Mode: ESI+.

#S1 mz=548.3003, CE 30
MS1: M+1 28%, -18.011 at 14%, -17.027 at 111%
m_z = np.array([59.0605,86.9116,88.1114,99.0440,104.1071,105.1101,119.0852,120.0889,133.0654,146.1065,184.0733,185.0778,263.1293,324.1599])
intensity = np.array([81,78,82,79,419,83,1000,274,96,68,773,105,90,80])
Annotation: Low-mass fragments fit 119.0852 C9H11+, 104.1071 C5H14NO+, 59.0605 C2H7N2+. Commonly read as 104.1071 (choline), though other structures fit. No confident formula. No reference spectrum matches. Retention 3.5 min.

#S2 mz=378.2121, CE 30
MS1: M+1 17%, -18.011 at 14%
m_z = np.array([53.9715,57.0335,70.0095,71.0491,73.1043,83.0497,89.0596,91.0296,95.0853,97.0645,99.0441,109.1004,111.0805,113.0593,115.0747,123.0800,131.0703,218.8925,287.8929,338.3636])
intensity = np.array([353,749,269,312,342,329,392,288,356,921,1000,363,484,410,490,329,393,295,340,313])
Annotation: C17H32NO8+; most likely C17H28O8 as [M+NH4]+. No structure assigned. This scan alone may not settle the call. (p = 0.86). Retention 3.5 min.
Candidates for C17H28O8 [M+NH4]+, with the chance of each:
  C(OCC(COCC1CO1)(COCC1CO1)COCC1CO1)C1CO1 0.34
  CCC(=O)OCC(COC(=O)CC)(COC(=O)CC)COC(=O)CC 0.05
  not listed 0.61

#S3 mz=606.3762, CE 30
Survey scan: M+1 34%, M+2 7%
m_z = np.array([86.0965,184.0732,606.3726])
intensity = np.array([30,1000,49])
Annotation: Best ion formula, uncertain: C30H57NO9P+. Class: Glycerophospholipids. (p = 0.79). Retention 3.5 min.

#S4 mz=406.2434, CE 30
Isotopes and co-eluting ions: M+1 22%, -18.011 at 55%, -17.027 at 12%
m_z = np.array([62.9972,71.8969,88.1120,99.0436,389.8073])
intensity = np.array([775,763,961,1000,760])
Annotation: Best ion formula, uncertain: C19H36NO8+. Another ion of the same compound would help confirm this. Much of the strong signal is not assigned to this ion. Retention 3.5 min.

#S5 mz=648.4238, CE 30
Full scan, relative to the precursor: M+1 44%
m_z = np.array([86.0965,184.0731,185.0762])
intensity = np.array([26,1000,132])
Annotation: Best ion formula, uncertain: C33H63NO9P+. Retention 3.5 min.

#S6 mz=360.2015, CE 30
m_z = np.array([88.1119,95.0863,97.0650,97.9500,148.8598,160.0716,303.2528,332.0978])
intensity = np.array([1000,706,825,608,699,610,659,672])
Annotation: Ion formula C17H30NO7+; adduct and structure open. Another ion of the same compound would help confirm this. The spectrum may be mixed. Retention 3.5 min.

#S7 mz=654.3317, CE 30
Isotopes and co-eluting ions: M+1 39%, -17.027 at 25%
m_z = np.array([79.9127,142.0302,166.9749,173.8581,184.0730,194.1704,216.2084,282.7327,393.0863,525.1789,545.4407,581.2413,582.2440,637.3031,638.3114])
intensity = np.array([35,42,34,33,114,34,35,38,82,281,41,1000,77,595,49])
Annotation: Losses from the precursor: NH3 to 637.3031. Best ion formula, uncertain: C33H54NO8P2+. (p = 0.58). Retention 3.5 min.
Candidates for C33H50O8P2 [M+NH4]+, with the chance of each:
  CC(C)(C)c1ccc(OP2(=O)OCC3(CO2)COP(=O)(Oc2ccc(C(C)(C)C)cc2C(C)(C)C)OC3)c(C(C)(C)C)c1 0.33
  not listed 0.67

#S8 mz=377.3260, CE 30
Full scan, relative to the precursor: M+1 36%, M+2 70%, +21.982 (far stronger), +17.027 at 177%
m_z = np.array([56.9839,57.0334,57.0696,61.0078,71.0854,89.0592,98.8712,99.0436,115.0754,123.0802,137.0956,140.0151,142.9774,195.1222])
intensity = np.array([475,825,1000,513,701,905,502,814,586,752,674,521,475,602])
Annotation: Best ion formula, uncertain: C21H45O5+. (p = 0.68). Retention 3.5 min.
Candidates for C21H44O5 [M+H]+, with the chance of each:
  2-[2-[2-(2-tridecoxyethoxy)ethoxy]ethoxy]ethanol, CCCCCCCCCCCCCOCCOCCOCCOCCO 0.12
  3-(2-methoxy-3-tetradecoxypropoxy)propane-1,2-diol, CCCCCCCCCCCCCCOCC(COCC(O)CO)OC 0.05
  2-[2-[2-(2-tridecan-7-yloxyethoxy)ethoxy]ethoxy]ethanol, CCCCCCC(CCCCCC)OCCOCCOCCOCCO 0.04
  1-(2,3-dihydroxypropoxy)octadecane-9,10-diol, CCCCCCCCC(O)C(O)CCCCCCCCOCC(O)CO 0.04
  3-(2-hydroxy-3-tetradecoxypropoxy)-2-methoxypropan-1-ol, CCCCCCCCCCCCCCOCC(O)COCC(CO)OC 0.03
  not listed 0.72

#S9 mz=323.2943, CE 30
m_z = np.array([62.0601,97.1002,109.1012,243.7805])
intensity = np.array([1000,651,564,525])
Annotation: Peaks explained: 109.1012 C8H13+, 97.1002 C7H13+. Best ion formula, uncertain: C21H39O2+. The spectrum may be mixed. Retention 3.5 min.

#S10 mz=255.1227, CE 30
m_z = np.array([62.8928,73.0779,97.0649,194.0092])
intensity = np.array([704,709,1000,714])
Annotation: Best ion formula, uncertain: C13H19O5+. This scan alone may not settle the call. Much of the strong signal is not assigned to this ion. The spectrum may be mixed. Retention 3.5 min.

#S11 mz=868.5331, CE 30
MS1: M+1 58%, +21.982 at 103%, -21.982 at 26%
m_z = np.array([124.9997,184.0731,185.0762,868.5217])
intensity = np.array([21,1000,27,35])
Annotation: Best ion formula, uncertain: C46H79NO12P+. (p = 0.69). Retention 3.5 min.

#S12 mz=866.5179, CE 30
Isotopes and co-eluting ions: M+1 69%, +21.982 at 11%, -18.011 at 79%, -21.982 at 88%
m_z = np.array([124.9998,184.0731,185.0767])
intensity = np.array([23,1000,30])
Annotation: Best ion formula, uncertain: C46H77NO12P+. (p = 0.62). Retention 3.5 min.
Candidates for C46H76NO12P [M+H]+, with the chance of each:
  CCC=CCC(O)C=CC=CC=CC=CC(O)C(O)CCCC(=O)OCC(COP(=O)([O-])OCC[N+](C)(C)C)OC(=O)CCCCCCCCc1oc(CCC)c(C)c1C 0.22
  CCC=CCC(O)C=CC=CC=CC=CC(O)C(O)CCCC(=O)OC(COC(=O)CCCCCCCCc1oc(CCC)c(C)c1C)COP(=O)([O-])OCC[N+](C)(C)C 0.20
  not listed 0.58

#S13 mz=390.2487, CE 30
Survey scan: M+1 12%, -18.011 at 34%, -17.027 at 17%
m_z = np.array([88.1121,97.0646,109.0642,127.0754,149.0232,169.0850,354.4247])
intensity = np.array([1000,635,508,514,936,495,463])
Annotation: Peaks explained: 149.0232 C8H5O3+, 127.0754 C7H11O2+, 97.0646 C6H9O+, 88.1121 C5H14N+. Best ion formula, uncertain: C19H36NO7+. (p = 0.66). Retention 3.5 min.

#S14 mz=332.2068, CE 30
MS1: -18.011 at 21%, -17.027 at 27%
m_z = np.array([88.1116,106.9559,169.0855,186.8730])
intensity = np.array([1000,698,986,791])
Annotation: Best ion formula, uncertain: C16H30NO6+. This scan alone may not settle the call. (p = 0.88). Retention 3.5 min.

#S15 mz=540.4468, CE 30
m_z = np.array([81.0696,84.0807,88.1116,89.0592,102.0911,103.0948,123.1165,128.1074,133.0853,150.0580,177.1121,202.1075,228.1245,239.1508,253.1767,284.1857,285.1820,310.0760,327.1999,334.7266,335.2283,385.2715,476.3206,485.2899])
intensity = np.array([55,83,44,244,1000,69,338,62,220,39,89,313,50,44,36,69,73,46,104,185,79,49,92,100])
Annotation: Ion formula C28H62NO8+; adduct and structure open. This scan alone may not settle the call. (p = 0.97) The spectrum may be mixed. Retention 3.5 min.

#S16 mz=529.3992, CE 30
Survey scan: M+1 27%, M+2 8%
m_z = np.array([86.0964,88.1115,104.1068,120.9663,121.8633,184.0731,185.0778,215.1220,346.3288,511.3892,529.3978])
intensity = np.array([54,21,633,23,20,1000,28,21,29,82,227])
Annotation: Low-mass fragments fit 104.1068 C5H14NO+, 86.0964 C5H12N+. Commonly read as 104.1068 (choline), though other structures fit. Formula candidates: C32H53N2O4+ (73% of fragment height). Top candidate: [M+H]+ of C32H52N2O4. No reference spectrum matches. Retention 3.5 min.

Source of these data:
Acquired on: Thermo Orbitrap ID-X Tribrid
Method: positive mode lipidomics, C18
Run type: pooled QC
Sample: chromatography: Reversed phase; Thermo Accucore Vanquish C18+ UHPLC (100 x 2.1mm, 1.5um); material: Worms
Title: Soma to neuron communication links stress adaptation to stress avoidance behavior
